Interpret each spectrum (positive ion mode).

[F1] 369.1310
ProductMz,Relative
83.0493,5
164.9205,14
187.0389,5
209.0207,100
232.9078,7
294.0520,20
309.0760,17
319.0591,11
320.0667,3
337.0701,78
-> Tentative composition C19H22NaO6+. Elutes at 6.1 min.

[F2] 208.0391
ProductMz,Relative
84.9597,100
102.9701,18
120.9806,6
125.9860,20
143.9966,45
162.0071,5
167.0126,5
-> Probably not a sample metabolite as such: calcium adduct ion, CaC7H10N3O2+. Estimated probability 0.80. Elutes at 6.2 min.

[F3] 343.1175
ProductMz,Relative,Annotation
240.2319,3,
282.0887,5,C17H14O4+•
297.0761,5,C17H13O5+
299.0909,14,C17H15O5+
310.0835,2,
311.0933,2,
313.0705,10,C17H13O6+
327.0855,14,C18H15O6+
328.0941,29,C18H16O6+•
343.1173,100,C19H19O6+ precursor
-> Ion C19H19O6+, likely [M+H]+ of C19H18O6; structure open. Likely class: Flavonoids. Estimated probability 0.97. Elutes at 6.2 min.
Possible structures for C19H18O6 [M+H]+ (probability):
- zapotin, COc1cccc(OC)c1-c1cc(=O)c2c(OC)c(OC)ccc2o1: 11%
- other: 89%

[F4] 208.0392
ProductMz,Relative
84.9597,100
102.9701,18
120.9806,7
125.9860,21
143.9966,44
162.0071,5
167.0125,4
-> Probably not a sample metabolite as such: calcium adduct ion, CaC7H10N3O2+. Estimated probability 0.80. Elutes at 6.4 min.

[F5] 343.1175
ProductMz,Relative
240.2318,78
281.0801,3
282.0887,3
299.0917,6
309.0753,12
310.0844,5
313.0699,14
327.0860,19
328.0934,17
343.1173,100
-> Ion formula C19H19O6+; adduct and structure open. This scan alone may not settle the call. Elutes at 6.4 min.

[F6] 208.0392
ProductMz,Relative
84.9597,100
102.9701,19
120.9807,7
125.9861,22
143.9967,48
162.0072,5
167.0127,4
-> Probably not a sample metabolite as such: calcium adduct ion, CaC7H10N3O2+. Estimated probability 0.80. Elutes at 6.6 min.

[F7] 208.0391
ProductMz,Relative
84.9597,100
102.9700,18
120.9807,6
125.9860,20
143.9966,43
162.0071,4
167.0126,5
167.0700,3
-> Reads as inorganic or metal-containing ion. Estimated probability 0.80. Elutes at 6.7 min.

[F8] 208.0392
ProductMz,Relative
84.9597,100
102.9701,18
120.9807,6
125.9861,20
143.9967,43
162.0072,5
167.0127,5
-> Probably not a sample metabolite as such: calcium adduct ion, CaC7H10N3O2+. Estimated probability 0.80. Elutes at 6.8 min.

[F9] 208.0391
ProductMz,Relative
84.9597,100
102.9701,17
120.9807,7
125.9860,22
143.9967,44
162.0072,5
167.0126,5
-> Probably not a sample metabolite as such: calcium adduct ion, CaC7H10N3O2+. Estimated probability 0.80. Elutes at 6.9 min.

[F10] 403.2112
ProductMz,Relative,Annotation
83.0491,30,C5H7O+
119.0854,8,C9H11+
121.1010,9,C9H13+
123.0802,8,C8H11O+
133.1010,16,C10H13+
139.0388,100,C7H7O3+
141.0544,7,C7H9O3+
167.0701,8,C9H11O3+
183.0649,25,C9H11O4+
235.0962,7,C13H15O4+
-> Ion C23H31O6+, likely [M+H]+ of C23H30O6; structure open. Likely class: Pyrans. Estimated probability 0.72. Elutes at 7.0 min.
Possible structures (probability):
- COc1cc(=O)oc(C2(C)OC2C(C)=CC(C)=CC2(C)OC(C)C3(C)OC23)c1C as [M+H]+: 18%
- COc1cc(=O)oc(C(C)=CC(C)(O)C(O)C(C)=CC2(C)OC(C)C3(C)OC23)c1C as [M+H-H2O]+: 5%
- COc1cc(=O)oc(C(C)(O)C(O)C(C)=CC(C)=CC2(C)OC(C)C3(C)OC23)c1C as [M+H-H2O]+: 5%
- other: 72%

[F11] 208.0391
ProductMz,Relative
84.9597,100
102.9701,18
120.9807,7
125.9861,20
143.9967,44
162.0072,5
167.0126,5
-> Probably not a sample metabolite as such: calcium adduct ion, CaC7H10N3O2+. Estimated probability 0.80. Elutes at 7.1 min.

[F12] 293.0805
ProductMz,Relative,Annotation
250.0624,2,
277.0491,10,C17H9O4+
278.0570,31,C17H10O4+•
293.0804,100,C18H13O4+ precursor
-> Tentatively karanjin, COc1c(-c2ccccc2)oc2c(ccc3occc32)c1=O (C18H12O4, [M+H]+). Likely class: Flavonoids. Estimated probability 0.53. Elutes at 7.3 min.
Possible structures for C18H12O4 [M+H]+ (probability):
- karanjin, COc1c(-c2ccccc2)oc2c(ccc3occc32)c1=O: 53%
- 7-methoxy-8-phenylfuro[3,2-h]chromen-6-one, COc1c(-c2ccccc2)oc2c(ccc3ccoc32)c1=O: 13%
- Ponganone XI, COc1c(-c2ccccc2)oc2cc3occc3cc2c1=O: 9%
- CCc1c(C2=C=CC=C2)oc2c(cc(O)c3occc32)c1=O (in silico): 4%
- other: 21%

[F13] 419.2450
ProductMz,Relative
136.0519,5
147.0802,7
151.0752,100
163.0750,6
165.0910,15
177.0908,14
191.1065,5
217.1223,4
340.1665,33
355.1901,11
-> By mass alone: 165.0910 C10H13O2+, 151.0752 C9H11O2+. Elutes at 7.3 min.

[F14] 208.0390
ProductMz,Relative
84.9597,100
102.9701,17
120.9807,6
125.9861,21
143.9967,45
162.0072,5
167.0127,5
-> Probably not a sample metabolite as such: calcium adduct ion, CaC7H10N3O2+. Estimated probability 0.80. Elutes at 7.3 min.

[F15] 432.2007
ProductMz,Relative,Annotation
83.0492,100,C5H7O+
227.0701,18,C14H11O3+
245.0805,4,C14H13O4+
281.1171,5,C18H17O3+
327.1223,41,C19H19O5+
-> Tentatively CC(C)=CC(=O)OC1C(OC(=O)C(C)C)c2c(ccc3ccc(=O)oc23)OC1(C)C (C23H26O7, [M+NH4]+). Likely class: Coumarins and derivatives. Estimated probability 0.56. Elutes at 7.4 min.
Possible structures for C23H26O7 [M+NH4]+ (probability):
- CC(C)=CC(=O)OC1C(OC(=O)C(C)C)c2c(ccc3ccc(=O)oc23)OC1(C)C: 56%
- CC(C)=CC(=O)OC1c2c(ccc3ccc(=O)oc23)OC(C)(C)C1OC(=O)C(C)C: 4%
- other: 40%

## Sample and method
Acquired on: Q Exactive
Material: NIH natural product standard mixture
Treatment: post-column ammonium acetate
Title: IIN - NIH Natural Products Post-Column Salt-Addition
